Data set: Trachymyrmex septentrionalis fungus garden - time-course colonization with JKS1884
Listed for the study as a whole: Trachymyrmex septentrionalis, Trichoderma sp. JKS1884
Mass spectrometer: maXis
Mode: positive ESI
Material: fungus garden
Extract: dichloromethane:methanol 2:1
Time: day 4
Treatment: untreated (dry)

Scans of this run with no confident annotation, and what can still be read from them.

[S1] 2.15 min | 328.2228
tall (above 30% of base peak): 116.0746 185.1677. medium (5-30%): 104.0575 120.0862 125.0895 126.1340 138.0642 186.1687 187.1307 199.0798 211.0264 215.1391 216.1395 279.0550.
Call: Likely formula C16H29N3O4 ([M+H]+, ion C16H30N3O4+). Some main peaks are unassigned, so the spectrum may be mixed.

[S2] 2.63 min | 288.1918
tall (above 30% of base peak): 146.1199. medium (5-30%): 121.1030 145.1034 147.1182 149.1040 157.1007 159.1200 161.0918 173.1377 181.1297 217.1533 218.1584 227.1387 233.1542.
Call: Unknown.

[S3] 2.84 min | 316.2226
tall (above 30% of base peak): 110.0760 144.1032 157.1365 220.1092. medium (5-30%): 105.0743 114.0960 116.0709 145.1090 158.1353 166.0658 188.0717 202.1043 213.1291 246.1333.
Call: Low-mass fragments fit 144.1032 C7H14NO2+, 116.0709 C5H10NO2+.

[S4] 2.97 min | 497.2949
tall (above 30% of base peak): 144.1054 213.1243 [C10H17N2O3+]. medium (5-30%): 116.0768 145.1086 214.1242 [C14H16NO+] 257.1870 [C13H25N2O3+] 495.2563. short (below 5%): 117.0772 120.0837 136.0797 200.1338 398.2068.
Call: Likely formula C24H40N4O7 ([M+H]+, ion C24H41N4O7+). Class: Polypeptides.

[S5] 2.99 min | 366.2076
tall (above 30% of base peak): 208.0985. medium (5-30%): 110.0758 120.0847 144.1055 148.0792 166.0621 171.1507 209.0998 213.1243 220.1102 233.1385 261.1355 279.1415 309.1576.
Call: Formula candidates: C20H32NO3S+ (57% of fragment height). Low-mass fragments fit 171.1507 C9H19N2O+.

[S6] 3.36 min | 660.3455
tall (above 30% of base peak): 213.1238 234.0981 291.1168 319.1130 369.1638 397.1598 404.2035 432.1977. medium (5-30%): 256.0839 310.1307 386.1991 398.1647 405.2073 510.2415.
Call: No annotation.

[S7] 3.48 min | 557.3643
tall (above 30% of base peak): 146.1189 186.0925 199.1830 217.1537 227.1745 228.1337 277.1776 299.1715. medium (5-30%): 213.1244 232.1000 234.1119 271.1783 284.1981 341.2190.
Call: Low-mass fragments fit 146.1189 C7H16NO2+.

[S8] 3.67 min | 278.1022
tall (above 30% of base peak): 165.0215 166.0523 178.0513 [C9H8NO3+] 222.0429. medium (5-30%): 120.0828 149.0270 164.0387 166.0239 167.0527 194.0462 [C9H8NO4+ (loss of C5H8O)] 204.0283 232.0934 232.1697 233.1002.
Call: Likely formula C14H15NO5 ([M+H]+, ion C14H16NO5+). This scan alone may not settle the call.

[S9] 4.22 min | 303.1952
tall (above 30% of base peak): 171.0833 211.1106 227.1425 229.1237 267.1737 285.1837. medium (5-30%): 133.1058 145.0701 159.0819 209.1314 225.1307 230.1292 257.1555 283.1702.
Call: Ion formula C19H27O3+; adduct and structure open. This scan alone may not settle the call.

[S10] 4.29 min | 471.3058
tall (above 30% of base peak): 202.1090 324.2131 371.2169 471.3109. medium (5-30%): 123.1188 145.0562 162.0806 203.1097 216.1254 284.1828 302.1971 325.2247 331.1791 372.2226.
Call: No annotation.

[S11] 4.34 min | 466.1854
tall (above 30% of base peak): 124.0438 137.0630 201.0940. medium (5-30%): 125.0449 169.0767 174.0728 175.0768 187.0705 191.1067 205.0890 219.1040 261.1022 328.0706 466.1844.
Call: Ion formula C26H28NO7+; adduct and structure open. This scan alone may not settle the call. Some main peaks are unassigned, so the spectrum may be mixed.

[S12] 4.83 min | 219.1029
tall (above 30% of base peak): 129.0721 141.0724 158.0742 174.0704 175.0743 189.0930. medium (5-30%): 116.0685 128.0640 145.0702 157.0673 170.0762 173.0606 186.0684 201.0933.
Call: Neutral losses: H2O to 201.0933, CH2O to 189.0930.

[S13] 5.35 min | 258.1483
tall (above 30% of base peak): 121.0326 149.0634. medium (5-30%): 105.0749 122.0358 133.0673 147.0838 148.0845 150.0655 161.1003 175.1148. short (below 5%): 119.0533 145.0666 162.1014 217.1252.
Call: Tentative composition C16H20NO2+. This ion alone may not settle the call. Some main peaks are unassigned, so the spectrum may be mixed.

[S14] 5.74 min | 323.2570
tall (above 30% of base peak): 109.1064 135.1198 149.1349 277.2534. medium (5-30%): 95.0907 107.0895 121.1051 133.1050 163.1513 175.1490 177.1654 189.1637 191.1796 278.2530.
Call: Ion formula C20H35O3+; adduct and structure open. This scan alone may not settle the call. Some main peaks are unassigned, so the spectrum may be mixed.

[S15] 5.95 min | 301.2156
tall (above 30% of base peak): 187.1136 [C13H15O+]. medium (5-30%): 157.0681 171.0831 173.0968 [C12H13O+] 188.1167 199.1136 [C14H15O+] 213.1288 [C15H17O+ (loss of C5H12O)] 301.2112. short (below 5%): 117.0738 129.0731 145.0703 159.0828 159.1184 [C12H15+] 214.1310.
Call: Likely formula C20H28O2 ([M+H]+, ion C20H29O2+). Class: Prenol lipids.
Ranked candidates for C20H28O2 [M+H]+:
7-oxodehydroabietinol, CC(C)c1ccc2c(c1)C(=O)CC1C(C)(CO)CCCC21C (24%)
none of these (76%)
